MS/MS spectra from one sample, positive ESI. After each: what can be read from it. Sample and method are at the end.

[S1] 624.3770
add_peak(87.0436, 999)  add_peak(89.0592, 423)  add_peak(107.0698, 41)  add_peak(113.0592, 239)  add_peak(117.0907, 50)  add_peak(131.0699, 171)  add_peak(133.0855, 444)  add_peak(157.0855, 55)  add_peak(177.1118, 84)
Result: Small ions: 157.0855 C8H13O3+, 133.0855 C6H13O3+, 131.0699 C6H11O3+, 113.0592 C6H9O2+, 89.0592 C4H9O2+, 87.0436 C4H7O2+. Possible markers: 133.0855 (polyethylene glycol unit), 89.0592 (polyethylene glycol unit). Eluted at 6.3 min.

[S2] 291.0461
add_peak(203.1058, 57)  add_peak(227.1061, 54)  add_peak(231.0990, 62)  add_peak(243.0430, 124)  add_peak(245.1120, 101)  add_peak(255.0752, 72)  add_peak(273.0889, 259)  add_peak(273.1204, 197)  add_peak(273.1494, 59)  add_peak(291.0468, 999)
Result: Composition C12H12NaO7+; not identified further. Another ion of the same compound would help confirm this. Eluted at 6.3 min.

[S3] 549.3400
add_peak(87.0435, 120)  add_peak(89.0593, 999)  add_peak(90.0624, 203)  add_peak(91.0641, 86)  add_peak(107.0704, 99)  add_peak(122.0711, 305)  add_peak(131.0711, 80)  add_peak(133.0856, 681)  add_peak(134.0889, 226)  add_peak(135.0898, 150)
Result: Small ions: 133.0856 C6H13O3+, 122.0711 C6H8N3+, 107.0704 C4H11O3+, 89.0593 C4H9O2+, 87.0435 C4H7O2+. Possible markers: 133.0856 (polyethylene glycol unit), 89.0593 (polyethylene glycol unit). Eluted at 6.3 min.

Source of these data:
Source given for the study: environmental samples
Instrument: LTQ Orbitrap Elite
Study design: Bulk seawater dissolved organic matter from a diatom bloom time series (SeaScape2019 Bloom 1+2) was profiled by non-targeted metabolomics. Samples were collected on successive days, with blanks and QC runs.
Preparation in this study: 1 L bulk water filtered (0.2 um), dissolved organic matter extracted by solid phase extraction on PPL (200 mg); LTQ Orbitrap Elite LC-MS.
Material: bulk seawater dissolved organic matter
Extract: solid phase extraction, PPL 200 mg
Study: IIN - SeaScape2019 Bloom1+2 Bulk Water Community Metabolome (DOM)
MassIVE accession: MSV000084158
